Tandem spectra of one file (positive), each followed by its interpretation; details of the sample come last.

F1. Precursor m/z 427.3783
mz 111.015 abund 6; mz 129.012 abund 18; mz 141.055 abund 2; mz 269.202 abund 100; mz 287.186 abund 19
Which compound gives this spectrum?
Composition C26H51O4+; not identified further. This scan alone may not settle the call. Some main peaks are unassigned, so the spectrum may be mixed. Observed at 49.7 min.

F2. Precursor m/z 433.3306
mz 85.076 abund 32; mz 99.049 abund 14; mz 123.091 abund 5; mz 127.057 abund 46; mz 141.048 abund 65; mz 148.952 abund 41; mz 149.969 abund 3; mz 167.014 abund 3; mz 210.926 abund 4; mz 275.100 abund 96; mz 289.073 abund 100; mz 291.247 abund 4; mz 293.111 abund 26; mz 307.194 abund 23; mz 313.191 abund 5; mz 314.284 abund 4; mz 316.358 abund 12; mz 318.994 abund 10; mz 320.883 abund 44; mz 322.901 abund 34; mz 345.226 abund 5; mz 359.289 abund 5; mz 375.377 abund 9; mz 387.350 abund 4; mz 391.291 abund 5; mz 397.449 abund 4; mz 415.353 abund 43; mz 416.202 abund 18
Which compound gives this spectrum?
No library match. No formula scored well. Fragments with one fitting formula: 123.091 C7H11N2+, 85.076 C4H9N2+. Observed at 48.7 min.

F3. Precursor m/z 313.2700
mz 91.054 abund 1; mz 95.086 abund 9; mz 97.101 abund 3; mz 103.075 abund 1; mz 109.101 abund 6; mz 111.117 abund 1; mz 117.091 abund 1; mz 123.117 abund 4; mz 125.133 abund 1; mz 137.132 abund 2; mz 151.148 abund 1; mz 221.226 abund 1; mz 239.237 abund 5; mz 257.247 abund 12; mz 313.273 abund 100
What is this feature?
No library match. No formula scored well. Fragments with one fitting formula: 111.117 C8H15+, 109.101 C8H13+, 97.101 C7H13+, 95.086 C7H11+, 91.054 C7H7+. Observed at 49.6 min.

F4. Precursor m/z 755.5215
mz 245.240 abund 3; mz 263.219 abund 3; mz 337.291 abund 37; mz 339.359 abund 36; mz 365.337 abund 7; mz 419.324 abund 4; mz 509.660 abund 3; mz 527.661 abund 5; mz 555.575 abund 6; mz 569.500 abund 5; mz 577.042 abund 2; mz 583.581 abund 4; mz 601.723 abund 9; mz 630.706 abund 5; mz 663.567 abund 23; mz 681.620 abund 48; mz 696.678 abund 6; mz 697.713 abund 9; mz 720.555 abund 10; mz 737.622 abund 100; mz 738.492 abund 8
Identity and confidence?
Tentative composition C42H76O9P+. This scan alone may not settle the call. Some main peaks are unassigned, so the spectrum may be mixed. Observed at 47.3 min.

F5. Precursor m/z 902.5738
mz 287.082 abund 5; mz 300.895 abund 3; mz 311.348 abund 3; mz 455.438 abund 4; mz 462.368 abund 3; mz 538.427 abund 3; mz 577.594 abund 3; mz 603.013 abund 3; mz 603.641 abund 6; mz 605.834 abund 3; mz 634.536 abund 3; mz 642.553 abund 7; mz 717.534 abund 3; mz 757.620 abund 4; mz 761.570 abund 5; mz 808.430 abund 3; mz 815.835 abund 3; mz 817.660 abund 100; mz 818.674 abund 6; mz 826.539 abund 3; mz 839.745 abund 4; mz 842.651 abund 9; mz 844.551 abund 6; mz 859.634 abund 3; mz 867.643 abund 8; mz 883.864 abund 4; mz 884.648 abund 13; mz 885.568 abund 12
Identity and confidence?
Tentative composition C47H85NO13P+. Some main peaks are unassigned, so the spectrum may be mixed. Observed at 48.6 min.

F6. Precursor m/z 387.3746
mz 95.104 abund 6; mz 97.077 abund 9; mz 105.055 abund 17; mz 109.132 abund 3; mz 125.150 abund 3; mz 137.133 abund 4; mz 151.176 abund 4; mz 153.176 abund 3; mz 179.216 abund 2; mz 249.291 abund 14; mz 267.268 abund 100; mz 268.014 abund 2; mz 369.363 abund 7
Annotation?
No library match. No formula scored well. Fragments with one fitting formula: 105.055 C4H9O3+, 97.077 C5H9N2+. Observed at 48.0 min.

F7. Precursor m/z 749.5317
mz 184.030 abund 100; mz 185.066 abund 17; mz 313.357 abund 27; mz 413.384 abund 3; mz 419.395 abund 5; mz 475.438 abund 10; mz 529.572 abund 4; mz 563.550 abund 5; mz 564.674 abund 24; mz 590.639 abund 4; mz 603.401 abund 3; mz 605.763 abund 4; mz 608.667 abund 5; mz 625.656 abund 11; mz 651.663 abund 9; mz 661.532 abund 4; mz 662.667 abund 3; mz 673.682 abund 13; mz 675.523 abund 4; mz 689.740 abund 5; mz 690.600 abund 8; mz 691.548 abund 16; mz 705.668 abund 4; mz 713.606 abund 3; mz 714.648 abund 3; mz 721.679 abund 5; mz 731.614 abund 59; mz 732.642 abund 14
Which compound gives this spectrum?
Tentative composition C40H78O10P+. Another ion of the same compound would help confirm this. Some main peaks are unassigned, so the spectrum may be mixed. Observed at 49.4 min.

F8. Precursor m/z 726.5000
mz 146.982 abund 100 (C2H5NaO4P+); mz 184.073 abund 45; mz 413.206 abund 2; mz 439.221 abund 3; mz 521.456 abund 43; mz 543.438 abund 100; mz 667.430 abund 77 (C35H65NaO8P+); mz 726.503 abund 51 (precursor)
Which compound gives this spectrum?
Ion C38H74NNaO8P+, likely [M+Na]+ of C38H74NO8P; structure open. Class: Glycerophospholipids. Observed at 49.8 min.

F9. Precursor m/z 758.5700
mz 183.980 abund 100; mz 221.080 abund 3; mz 265.054 abund 3; mz 281.016 abund 44; mz 282.040 abund 4; mz 341.130 abund 7; mz 355.210 abund 5; mz 414.977 abund 3; mz 429.112 abund 26; mz 430.117 abund 3; mz 476.366 abund 3; mz 503.087 abund 44; mz 504.111 abund 9; mz 573.547 abund 40 (C35H73O5+); mz 575.596 abund 10; mz 616.987 abund 2; mz 617.747 abund 8; mz 699.490 abund 67 (C39H72O8P+); mz 700.515 abund 4; mz 740.699 abund 14; mz 741.697 abund 5
Which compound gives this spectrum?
Tentative composition C42H81NO8P+. Observed at 45.3 min.

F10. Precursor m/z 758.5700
mz 184.014 abund 100 (C7H7NO3P+); mz 281.005 abund 12; mz 340.992 abund 2; mz 355.004 abund 3; mz 429.053 abund 8; mz 503.112 abund 17; mz 573.524 abund 8 (C38H69O3+); mz 617.586 abund 11 (C41H77O3+); mz 699.604 abund 3; mz 740.668 abund 7; mz 741.659 abund 2
What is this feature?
Tentatively the lipid PC 34:2 (C42H80NO8P, [M+H]+). Observed at 49.4 min.

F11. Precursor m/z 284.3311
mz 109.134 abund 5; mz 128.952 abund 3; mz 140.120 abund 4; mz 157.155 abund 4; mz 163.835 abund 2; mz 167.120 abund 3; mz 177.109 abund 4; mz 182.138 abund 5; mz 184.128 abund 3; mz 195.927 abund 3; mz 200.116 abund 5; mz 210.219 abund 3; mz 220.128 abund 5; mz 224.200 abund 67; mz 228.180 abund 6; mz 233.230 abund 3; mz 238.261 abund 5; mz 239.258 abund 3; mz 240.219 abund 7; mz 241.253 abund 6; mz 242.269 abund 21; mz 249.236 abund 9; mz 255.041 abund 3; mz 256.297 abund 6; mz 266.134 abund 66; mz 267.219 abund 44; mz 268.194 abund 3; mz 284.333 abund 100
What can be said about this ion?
Tentative composition C19H42N+. Some main peaks are unassigned, so the spectrum may be mixed. Observed at 47.0 min.

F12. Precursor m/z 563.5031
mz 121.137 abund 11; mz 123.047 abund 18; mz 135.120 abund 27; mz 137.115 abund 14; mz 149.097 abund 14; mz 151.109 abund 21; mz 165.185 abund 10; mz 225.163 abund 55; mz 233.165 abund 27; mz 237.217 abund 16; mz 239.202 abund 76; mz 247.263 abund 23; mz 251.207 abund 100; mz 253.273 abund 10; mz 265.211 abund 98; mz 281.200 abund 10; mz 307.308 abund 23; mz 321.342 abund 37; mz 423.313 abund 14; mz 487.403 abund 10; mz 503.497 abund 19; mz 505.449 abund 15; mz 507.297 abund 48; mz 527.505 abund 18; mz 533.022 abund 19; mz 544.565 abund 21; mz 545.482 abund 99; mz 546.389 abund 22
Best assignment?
Tentative composition C36H67O4+. Observed at 48.8 min.

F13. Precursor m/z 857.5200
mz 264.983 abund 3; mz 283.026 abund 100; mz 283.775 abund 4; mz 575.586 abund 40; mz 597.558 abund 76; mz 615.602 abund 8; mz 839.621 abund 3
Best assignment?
Tentative composition C43H79NaO13P+. Observed at 48.1 min.

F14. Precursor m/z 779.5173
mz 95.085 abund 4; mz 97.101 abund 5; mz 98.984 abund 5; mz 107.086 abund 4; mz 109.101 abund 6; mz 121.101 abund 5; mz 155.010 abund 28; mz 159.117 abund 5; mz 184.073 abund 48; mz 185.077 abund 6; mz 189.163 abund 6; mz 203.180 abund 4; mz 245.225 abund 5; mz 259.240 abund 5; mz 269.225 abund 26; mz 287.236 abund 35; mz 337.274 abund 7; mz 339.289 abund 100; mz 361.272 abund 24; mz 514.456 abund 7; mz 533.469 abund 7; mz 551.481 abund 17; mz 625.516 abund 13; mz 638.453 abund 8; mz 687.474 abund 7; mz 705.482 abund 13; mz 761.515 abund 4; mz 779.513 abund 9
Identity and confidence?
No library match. No formula scored well. Fragments with one fitting formula: 121.101 C9H13+, 109.101 C8H13+, 97.101 C7H13+. Observed at 47.9 min.

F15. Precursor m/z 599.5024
mz 203.118 abund 2; mz 269.312 abund 4; mz 271.275 abund 3; mz 311.234 abund 31; mz 313.253 abund 100 (C22H33O+); mz 314.136 abund 4; mz 319.322 abund 3; mz 337.303 abund 5; mz 339.260 abund 31; mz 363.339 abund 2; mz 367.359 abund 3; mz 475.409 abund 5; mz 543.367 abund 3; mz 580.665 abund 3; mz 581.470 abund 13; mz 582.355 abund 6
What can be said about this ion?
Tentative composition C39H67O4+. Observed at 47.9 min.

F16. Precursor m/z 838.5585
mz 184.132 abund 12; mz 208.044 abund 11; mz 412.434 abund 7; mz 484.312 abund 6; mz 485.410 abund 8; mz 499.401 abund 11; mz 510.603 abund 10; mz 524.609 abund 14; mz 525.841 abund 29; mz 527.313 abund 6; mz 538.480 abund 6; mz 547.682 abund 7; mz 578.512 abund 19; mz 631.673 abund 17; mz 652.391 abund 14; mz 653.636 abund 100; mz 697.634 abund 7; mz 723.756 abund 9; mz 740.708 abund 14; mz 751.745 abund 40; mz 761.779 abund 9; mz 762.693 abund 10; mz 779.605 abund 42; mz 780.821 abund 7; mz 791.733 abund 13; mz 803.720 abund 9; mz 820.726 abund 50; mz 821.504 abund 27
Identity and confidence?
Tentative composition C46H81NO10P+. This scan alone may not settle the call. Some main peaks are unassigned, so the spectrum may be mixed. Observed at 46.6 min.

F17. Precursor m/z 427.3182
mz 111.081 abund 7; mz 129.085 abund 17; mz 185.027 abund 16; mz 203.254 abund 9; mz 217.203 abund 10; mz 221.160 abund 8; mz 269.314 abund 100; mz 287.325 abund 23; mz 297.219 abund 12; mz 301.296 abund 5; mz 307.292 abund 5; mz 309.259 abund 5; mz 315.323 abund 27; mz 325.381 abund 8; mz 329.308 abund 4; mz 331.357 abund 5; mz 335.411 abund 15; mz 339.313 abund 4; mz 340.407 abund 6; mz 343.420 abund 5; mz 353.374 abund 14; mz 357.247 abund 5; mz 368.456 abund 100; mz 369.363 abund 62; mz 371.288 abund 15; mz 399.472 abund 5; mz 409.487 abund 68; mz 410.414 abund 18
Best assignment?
Tentative composition C26H44NaO3+. Another ion of the same compound would help confirm this. Some main peaks are unassigned, so the spectrum may be mixed. Observed at 47.3 min.

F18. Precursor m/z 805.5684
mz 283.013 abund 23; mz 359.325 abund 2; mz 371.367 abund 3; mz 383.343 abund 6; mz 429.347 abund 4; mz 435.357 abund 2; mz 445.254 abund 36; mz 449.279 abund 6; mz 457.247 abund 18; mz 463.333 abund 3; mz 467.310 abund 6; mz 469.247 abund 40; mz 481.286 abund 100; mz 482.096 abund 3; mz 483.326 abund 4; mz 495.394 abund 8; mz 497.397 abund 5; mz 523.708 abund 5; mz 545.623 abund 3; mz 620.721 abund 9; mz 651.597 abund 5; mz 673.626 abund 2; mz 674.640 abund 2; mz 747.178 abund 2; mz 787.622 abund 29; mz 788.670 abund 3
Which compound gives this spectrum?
Tentative composition C42H82N2O10P+. Observed at 45.5 min.

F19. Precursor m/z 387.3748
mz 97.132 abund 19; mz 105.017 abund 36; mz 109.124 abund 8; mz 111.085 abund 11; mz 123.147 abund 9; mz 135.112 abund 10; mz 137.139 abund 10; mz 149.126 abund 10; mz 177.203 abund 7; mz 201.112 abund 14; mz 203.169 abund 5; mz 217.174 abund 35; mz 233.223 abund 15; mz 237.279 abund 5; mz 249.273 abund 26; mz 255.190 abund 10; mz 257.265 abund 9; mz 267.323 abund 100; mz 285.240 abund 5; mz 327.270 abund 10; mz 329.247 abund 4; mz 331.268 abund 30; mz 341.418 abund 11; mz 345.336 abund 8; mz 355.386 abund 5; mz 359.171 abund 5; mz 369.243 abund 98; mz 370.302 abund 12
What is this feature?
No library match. No formula scored well. Fragments with one fitting formula: 135.112 C5H15N2O2+, 105.017 C3H5O4+. Observed at 45.9 min.

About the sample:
Organism or sample type: Homo sapiens
MS platform: LTQ Orbitrap Velos
Sample: time: 0 h; method: lipidomics, positive mode, LC-MS/MS, LTQ Orbitrap Velos; treatment: icMERS-CoV infection; extract: MPLEx chloroform/methanol, lipid phase; material: primary human airway epithelial cells
Study: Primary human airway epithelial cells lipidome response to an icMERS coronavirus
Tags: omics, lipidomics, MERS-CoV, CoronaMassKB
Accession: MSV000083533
